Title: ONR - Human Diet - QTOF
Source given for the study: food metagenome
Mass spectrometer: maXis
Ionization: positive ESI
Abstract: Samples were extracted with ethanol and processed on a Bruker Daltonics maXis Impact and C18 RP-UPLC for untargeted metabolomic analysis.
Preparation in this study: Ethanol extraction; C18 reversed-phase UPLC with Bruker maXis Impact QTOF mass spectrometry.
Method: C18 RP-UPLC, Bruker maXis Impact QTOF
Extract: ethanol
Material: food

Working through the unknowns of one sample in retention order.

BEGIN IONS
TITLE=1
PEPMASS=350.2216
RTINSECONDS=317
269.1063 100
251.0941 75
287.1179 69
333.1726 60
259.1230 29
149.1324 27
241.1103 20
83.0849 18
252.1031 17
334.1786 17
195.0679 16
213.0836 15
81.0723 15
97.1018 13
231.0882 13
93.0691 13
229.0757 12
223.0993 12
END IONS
Small ions: 149.1324 C11H17+, 97.1018 C7H13+. No confident formula. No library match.

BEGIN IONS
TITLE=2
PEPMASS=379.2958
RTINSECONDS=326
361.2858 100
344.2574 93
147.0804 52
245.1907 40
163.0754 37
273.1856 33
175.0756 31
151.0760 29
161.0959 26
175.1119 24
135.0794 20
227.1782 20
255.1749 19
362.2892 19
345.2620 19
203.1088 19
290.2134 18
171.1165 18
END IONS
C22H39N2O3+; most likely C22H38N2O3 as [M+H]+. No structure assigned.
Assigned peaks: 361.2858: C22H37N2O2+ (loss of H2O) | 245.1907: C17H25O+ | 175.1119: C12H15O+ | 175.0756: C11H11O2+ | 171.1165: C13H15+ | 163.0754: C10H11O2+ | 161.0959: C11H13O+ | 151.0760: C9H11O2+ | 147.0804: C10H11O+

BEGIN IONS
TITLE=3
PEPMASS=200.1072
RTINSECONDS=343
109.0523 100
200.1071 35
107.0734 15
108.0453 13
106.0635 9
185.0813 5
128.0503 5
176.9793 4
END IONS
Tentatively 3-(4-methylanilino)phenol, Cc1ccc(Nc2cccc(O)c2)cc1 or a related isomer (C13H13NO, [M+H]+). Class: Benzene and substituted derivatives.
Assigned peaks: 200.1071: C13H14NO+ precursor | 128.0503: C9H6N+ (loss of C4H8O) | 109.0523: C6H7NO+• | 108.0453: C6H6NO+ (loss of C7H8) | 107.0734: C7H9N+•

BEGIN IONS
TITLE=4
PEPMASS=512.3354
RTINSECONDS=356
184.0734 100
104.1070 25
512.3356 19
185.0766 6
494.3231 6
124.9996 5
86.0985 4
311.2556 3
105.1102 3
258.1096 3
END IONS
Tentatively the lipid LPC 16:0;O (C24H50NO8P, [M+H]+).
Assigned peaks: 512.3356: C24H51NO8P+ precursor | 184.0734: C5H15NO4P+ | 124.9996: C2H6O4P+ | 104.1070: C5H14NO+

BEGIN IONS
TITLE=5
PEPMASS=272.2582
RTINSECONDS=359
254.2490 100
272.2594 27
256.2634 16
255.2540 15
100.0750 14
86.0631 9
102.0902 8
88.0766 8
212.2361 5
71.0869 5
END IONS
Composition C16H34NO2+; not identified further. A better scan would help confirm this.
Assigned peaks: 272.2594: C16H34NO2+ precursor | 254.2490: C16H32NO+ (loss of H2O) | 100.0750: C5H10NO+ | 88.0766: C4H10NO+

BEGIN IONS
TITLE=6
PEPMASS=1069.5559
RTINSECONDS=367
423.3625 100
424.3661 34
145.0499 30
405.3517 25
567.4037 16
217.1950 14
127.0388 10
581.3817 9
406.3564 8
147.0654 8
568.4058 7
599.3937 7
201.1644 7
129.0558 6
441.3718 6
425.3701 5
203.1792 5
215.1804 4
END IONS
Likely Soyasaponin bg, CC1=C(O)C(=O)CC(OC2CC(C)(C)CC3C4=CCC5C6(C)CCC(OC7OC(C(=O)O)C(O)C(O)C7OC7OC(CO)C(O)C(O)C7OC7OC(C)C(O)C(O)C7O)C(C)(CO)C6CCC5(C)C4(C)CCC23C)O1 or a close isomer (C54H84O21, [M+H]+).
Assigned peaks: 599.3937: C36H55O7+ | 423.3625: C30H47O+ | 405.3517: C30H45+ | 217.1950: C16H25+ | 215.1804: C16H23+ | 203.1792: C15H23+ | 201.1644: C15H21+ | 147.0654: C6H11O4+ | 145.0499: C6H9O4+ | 129.0558: C6H9O3+ | 127.0388: C6H7O3+
Structure candidates for C54H84O21 [M+H]+, most likely first: 71% Soyasaponin bg, CC1=C(O)C(=O)CC(OC2CC(C)(C)CC3C4=CCC5C6(C)CCC(OC7OC(C(=O)O)C(O)C(O)C7OC7OC(CO)C(O)C(O)C7OC7OC(C)C(O)C(O)C7O)C(C)(CO)C6CCC5(C)C4(C)CCC23C)O1 | 29% none of these

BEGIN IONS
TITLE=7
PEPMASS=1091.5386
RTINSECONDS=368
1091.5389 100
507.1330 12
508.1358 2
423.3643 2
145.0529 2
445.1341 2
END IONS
Likely Soyasaponin bg, CC1=C(O)C(=O)CC(OC2CC(C)(C)CC3C4=CCC5C6(C)CCC(OC7OC(C(=O)O)C(O)C(O)C7OC7OC(CO)C(O)C(O)C7OC7OC(C)C(O)C(O)C7O)C(C)(CO)C6CCC5(C)C4(C)CCC23C)O1 or a close isomer (C54H84O21, [M+Na]+). Class: Prenol lipids.
Assigned peaks: 1091.5389: C54H84NaO21+ precursor | 507.1330: C18H28NaO15+ | 445.1341: C19H25O12+ | 423.3643: C30H47O+
Structure candidates for C54H84O21 [M+Na]+, most likely first: 73% Soyasaponin bg, CC1=C(O)C(=O)CC(OC2CC(C)(C)CC3C4=CCC5C6(C)CCC(OC7OC(C(=O)O)C(O)C(O)C7OC7OC(CO)C(O)C(O)C7OC7OC(C)C(O)C(O)C7O)C(C)(CO)C6CCC5(C)C4(C)CCC23C)O1 | 27% none of these

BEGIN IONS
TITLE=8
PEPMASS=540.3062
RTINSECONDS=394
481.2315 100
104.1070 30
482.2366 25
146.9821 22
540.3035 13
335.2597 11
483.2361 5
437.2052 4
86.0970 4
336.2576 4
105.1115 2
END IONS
Composition C26H48NNaO7P+; not identified further.

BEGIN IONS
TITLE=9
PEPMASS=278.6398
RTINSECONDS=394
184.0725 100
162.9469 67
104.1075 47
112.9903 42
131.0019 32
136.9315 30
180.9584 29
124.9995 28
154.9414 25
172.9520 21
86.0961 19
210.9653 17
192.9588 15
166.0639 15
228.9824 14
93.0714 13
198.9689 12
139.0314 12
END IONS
No confident formula. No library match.

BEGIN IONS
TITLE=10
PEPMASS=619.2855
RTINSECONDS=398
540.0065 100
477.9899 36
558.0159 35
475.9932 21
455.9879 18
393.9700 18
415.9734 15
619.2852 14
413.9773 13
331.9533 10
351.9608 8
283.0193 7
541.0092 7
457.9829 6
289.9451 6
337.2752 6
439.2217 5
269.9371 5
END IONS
Composition C27H49NaO12P+; not identified further. A better scan would help confirm this. Much of the strong signal is not assigned to this ion.

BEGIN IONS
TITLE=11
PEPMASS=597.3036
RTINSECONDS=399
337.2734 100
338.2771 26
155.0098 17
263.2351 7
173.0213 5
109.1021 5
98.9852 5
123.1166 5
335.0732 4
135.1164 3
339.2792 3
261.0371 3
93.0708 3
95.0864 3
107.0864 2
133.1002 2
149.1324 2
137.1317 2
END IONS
Tentatively the lipid LPI 18:2 (C27H49O12P, [M+H]+).
Assigned peaks: 337.2734: C21H37O3+ | 173.0213: C3H10O6P+ | 155.0098: C3H8O5P+ | 123.1166: C9H15+ | 109.1021: C8H13+ | 98.9852: H4O4P+

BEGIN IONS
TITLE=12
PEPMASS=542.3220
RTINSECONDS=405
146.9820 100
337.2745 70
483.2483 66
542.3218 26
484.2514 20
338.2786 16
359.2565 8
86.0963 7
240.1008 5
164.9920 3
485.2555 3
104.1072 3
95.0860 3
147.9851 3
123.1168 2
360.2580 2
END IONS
C26H50NNaO7P+; most likely C26H50NO7P as [M+Na]+. No structure assigned. Class: Glycerophospholipids.
Assigned peaks: 542.3218: C26H50NNaO7P+ precursor | 483.2483: C23H41NaO7P+ (loss of C3H9N) | 359.2565: C21H36NaO3+ | 337.2745: C21H37O3+ | 146.9820: C2H5NaO4P+ | 86.0963: C5H12N+

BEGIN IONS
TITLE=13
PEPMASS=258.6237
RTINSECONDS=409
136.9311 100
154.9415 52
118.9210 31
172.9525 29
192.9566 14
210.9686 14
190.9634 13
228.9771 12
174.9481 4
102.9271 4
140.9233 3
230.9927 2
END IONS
Reads as inorganic or metal-containing ion.

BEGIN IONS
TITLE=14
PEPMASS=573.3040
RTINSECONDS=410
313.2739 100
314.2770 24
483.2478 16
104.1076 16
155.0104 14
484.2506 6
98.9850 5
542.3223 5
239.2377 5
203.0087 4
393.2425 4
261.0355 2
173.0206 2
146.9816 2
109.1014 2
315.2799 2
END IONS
Likely the lipid LPI 16:0 (C25H49O12P, [M+H]+).
Assigned peaks: 313.2739: C19H37O3+ | 239.2377: C16H31O+ | 155.0104: C3H8O5P+ | 98.9850: H4O4P+

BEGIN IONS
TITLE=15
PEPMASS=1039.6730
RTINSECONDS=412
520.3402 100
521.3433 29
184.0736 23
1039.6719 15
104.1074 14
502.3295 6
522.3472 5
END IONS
Ion formula probably C52H101N2O14P2+. A better scan would help confirm this. Much of the strong signal is not assigned to this ion.

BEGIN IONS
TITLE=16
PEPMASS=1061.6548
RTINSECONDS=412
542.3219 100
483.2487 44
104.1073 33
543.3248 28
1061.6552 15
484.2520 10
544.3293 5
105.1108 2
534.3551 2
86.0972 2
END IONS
Ion formula probably C52H100N2NaO14P2+. Much of the strong signal is not assigned to this ion.

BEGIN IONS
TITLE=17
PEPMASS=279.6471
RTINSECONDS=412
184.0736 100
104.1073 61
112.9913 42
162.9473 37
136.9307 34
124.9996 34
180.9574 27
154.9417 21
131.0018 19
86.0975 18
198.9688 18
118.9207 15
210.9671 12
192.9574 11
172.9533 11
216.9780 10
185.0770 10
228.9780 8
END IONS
No confident formula. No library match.

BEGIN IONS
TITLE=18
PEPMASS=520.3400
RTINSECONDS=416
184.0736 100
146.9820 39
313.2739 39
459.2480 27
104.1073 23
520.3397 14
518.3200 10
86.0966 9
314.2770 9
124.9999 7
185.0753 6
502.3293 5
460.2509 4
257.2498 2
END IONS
Tentatively the lipid LPC 18:2 (C26H50NO7P, [M+H]+).
Assigned peaks: 520.3397: C26H51NO7P+ precursor | 502.3293: C26H49NO6P+ (loss of H2O) | 313.2739: C19H37O3+ | 184.0736: C5H15NO4P+ | 124.9999: C2H6O4P+ | 104.1073: C5H14NO+ | 86.0966: C5H12N+

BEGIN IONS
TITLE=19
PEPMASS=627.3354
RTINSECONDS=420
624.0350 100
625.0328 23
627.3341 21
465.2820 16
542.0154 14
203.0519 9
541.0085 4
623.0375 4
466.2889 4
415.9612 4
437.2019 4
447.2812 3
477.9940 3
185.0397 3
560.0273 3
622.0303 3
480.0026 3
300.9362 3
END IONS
Ion formula probably C30H52NaO12+. A better scan would help confirm this. Much of the strong signal is not assigned to this ion.

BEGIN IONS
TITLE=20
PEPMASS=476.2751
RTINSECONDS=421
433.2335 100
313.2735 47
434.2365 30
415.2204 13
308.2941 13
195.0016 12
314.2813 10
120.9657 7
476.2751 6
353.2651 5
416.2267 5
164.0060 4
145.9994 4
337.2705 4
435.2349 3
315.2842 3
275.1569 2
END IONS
Tentatively the lipid LPE 16:0 (C21H44NO7P, [M+Na]+).
Assigned peaks: 476.2751: C21H44NNaO7P+ precursor | 433.2335: C19H39NaO7P+ (loss of C2H5N) | 313.2735: C19H37O3+

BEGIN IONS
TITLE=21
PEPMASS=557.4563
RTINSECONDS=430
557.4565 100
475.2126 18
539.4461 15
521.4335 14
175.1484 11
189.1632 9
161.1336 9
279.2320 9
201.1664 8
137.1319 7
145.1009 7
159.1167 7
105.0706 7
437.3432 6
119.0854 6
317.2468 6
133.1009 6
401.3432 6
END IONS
Ion formula probably C36H61O4+.
Assigned peaks: 557.4565: C36H61O4+ precursor | 539.4461: C36H59O3+ (loss of H2O) | 401.3432: C27H45O2+ | 279.2320: C18H31O2+ | 189.1632: C14H21+ | 175.1484: C13H19+ | 161.1336: C12H17+ | 159.1167: C12H15+ | 145.1009: C11H13+ | 137.1319: C10H17+ | 133.1009: C10H13+ | 119.0854: C9H11+ | 105.0706: C8H9+

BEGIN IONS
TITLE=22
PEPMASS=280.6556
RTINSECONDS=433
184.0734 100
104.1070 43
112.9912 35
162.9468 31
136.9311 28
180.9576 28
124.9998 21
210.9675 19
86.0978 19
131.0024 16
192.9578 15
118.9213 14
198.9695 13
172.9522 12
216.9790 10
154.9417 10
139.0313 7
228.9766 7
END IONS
Reads as inorganic or metal-containing ion.

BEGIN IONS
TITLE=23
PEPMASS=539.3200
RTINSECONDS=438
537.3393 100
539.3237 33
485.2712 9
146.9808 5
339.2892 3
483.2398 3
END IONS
Ion formula probably C25H49NO9P+. What was isolated is the M+1 isotope of that ion.

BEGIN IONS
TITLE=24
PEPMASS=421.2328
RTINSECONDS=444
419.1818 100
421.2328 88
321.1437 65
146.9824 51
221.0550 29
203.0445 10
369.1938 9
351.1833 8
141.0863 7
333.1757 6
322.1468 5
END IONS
C18H39NaO7P+; most likely C18H39O7P as [M+Na]+. No structure assigned. Class: Organic phosphoric acids and derivatives.
Assigned peaks: 421.2328: C18H39NaO7P+ precursor | 321.1437: C12H27NaO6P+ | 221.0550: C6H15NaO5P+ | 203.0445: C6H13NaO4P+ | 146.9824: C2H5NaO4P+
Structure candidates for C18H39O7P [M+Na]+, most likely first: 16% Tri(butoxyethyl)phosphate, CCCCOCCOP(=O)(OCCOCCCC)OCCOCCCC | 84% none of these

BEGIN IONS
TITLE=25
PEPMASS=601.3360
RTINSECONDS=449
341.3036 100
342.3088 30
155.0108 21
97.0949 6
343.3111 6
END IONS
Composition C27H54O12P+; not identified further. A better scan would help confirm this.
